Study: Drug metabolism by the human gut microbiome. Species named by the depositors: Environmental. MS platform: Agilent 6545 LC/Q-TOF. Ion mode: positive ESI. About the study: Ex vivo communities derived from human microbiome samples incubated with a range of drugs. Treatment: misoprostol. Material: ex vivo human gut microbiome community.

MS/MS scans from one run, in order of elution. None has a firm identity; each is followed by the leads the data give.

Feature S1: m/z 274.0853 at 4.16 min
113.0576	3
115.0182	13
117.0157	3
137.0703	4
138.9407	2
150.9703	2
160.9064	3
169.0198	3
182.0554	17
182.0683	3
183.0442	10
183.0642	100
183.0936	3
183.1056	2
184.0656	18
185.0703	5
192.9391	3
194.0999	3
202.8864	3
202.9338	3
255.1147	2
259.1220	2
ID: Formula candidates: C10H16N3O4S+, score 0.16. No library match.

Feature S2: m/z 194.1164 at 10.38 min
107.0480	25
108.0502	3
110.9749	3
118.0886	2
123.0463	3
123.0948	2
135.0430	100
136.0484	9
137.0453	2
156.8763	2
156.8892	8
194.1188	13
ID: Losses from the precursor: C3H9N to 135.0430. Formula candidates: C11H16NO2+, score 0.34. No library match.
